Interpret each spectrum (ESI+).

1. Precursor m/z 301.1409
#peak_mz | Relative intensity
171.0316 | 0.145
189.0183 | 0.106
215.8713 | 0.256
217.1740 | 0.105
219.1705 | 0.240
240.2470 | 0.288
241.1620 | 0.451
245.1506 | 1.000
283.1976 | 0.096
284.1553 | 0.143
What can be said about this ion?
Tentative composition C16H22NaO4+. RT 30.4 min.

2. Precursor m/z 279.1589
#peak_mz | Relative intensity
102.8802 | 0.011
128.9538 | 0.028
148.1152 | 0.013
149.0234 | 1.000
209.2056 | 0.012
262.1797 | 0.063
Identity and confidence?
C16H23O4+; most likely C16H22O4 as [M+H]+. No structure assigned. Likely class: Benzene and substituted derivatives. RT 30.8 min.
Chance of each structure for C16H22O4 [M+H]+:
  0.30 Dibutyl phthalate, CCCCOC(=O)c1ccccc1C(=O)OCCCC
  0.11 Diisobutyl phthalate, CC(C)COC(=O)c1ccccc1C(=O)OCC(C)C
  0.07 MEHP, CCCCC(CC)COC(=O)c1ccccc1C(=O)O
  0.05 Octyl hydrogen phthalate, CCCCCCCCOC(=O)c1ccccc1C(=O)O
  0.47 something else
Fragment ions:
  149.0234: C8H5O3+ (C8H18O lost)

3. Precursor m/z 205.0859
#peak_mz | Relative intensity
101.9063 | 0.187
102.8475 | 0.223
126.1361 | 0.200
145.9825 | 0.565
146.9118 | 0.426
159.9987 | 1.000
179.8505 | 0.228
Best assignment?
Tentative composition C12H13O3+. A better scan would help confirm this. RT 30.4 min.

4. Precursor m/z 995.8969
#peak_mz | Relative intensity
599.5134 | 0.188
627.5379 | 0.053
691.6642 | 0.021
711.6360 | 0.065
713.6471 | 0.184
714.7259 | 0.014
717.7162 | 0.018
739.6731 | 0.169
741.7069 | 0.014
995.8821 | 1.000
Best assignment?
Tentative composition C63H120NaO6+. Another ion of the same compound would help confirm this. RT 30.3 min.

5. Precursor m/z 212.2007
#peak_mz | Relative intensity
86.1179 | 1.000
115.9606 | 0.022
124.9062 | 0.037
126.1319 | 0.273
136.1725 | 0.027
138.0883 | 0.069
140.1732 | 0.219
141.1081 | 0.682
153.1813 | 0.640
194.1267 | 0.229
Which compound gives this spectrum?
Tentative composition C13H26NO+. A better scan would help confirm this. Some main peaks are unassigned, so the spectrum may be mixed. RT 30.6 min.

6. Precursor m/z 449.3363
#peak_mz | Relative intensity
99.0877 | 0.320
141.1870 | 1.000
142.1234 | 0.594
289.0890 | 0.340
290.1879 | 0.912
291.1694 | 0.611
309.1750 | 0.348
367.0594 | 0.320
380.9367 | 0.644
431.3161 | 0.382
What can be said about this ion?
Tentative composition C26H45N2O4+. Some main peaks are unassigned, so the spectrum may be mixed. RT 30.6 min.

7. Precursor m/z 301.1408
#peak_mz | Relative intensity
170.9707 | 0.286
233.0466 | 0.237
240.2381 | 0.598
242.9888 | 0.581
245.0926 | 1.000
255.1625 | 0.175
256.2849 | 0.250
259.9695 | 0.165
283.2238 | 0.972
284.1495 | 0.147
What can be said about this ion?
Tentative composition C16H22NaO4+. A better scan would help confirm this. RT 30.8 min.

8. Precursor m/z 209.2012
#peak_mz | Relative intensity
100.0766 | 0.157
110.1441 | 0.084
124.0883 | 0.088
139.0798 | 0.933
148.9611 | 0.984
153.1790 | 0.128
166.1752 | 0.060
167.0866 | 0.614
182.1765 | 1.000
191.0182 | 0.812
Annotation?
Tentative composition C13H25N2+. A better scan would help confirm this. Some main peaks are unassigned, so the spectrum may be mixed. RT 30.4 min.

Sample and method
Sample origin: Homo sapiens
Mass spectrometer: LTQ Orbitrap Velos
Sample: time: 48 h post infection; method: positive ion mode lipidomics, LC-MS/MS; material: cultured cells (lipid extract); strain: Huh7 cell line; treatment: mock infection
Data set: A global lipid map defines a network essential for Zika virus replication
Keywords: lipidomics, Zika virus
Repository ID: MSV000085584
